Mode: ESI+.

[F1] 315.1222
[123.044, 999](C7H7O2+) [297.111, 445](C18H17O4+ loss of H2O) [137.059, 222](C8H9O2+) [149.060, 105](C9H9O2+) [175.075, 101](C11H11O2+) [161.060, 95](C10H9O2+) [187.075, 94](C12H11O2+) [72.081, 67] [279.100, 62] [158.069, 52] [70.065, 51] [68.915, 41]
Result: Ion C18H19O5+, likely [M+H]+ of C18H18O5; structure open. Retention 2.4 min.

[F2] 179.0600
[125.015, 999](C7H6Cl+ loss of C4H6) [179.062, 224](precursor) [67.054, 101](C5H7+) [144.094, 47] [91.054, 44](C7H7+ loss of C4H5Cl) [119.049, 36] [119.086, 33] [126.018, 29] [133.101, 19] [155.975, 18] [143.085, 17] [160.075, 16] [151.031, 13] [105.070, 12] [156.970, 12]
Result: Ion C11H12Cl+, likely [M+H]+ of C11H11Cl; structure open. Retention 2.4 min.

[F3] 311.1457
[311.146, 999](precursor) [251.090, 508](C11H13N3O4+•) [211.144, 231] [252.094, 86] [110.071, 59](C5H8N3+) [84.081, 54](C5H10N+) [207.113, 54] [293.186, 54] [175.038, 50] [112.075, 46](C6H10NO+) [95.060, 42](C5H7N2+) [256.740, 39] [94.922, 38]
Result: [2M+H]+ of C6H9N3O2; best candidate, uncertain: histidine, NC(Cc1c[nH]cn1)C(=O)O. This ion alone may not settle the call. Retention 2.5 min.

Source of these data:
Organism or sample type: Mus musculus
MS platform: Q Exactive
Extract: methanol-water (1:1)
Sleep: sleep deprivation
Material: stool
Method: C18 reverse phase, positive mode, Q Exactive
Treatment: MV
Strain: C57BL/6N
Time: surgery
Latitude and longitude as deposited: 42.06 N, 87.67 W
Data set: ONR Primary - Stool
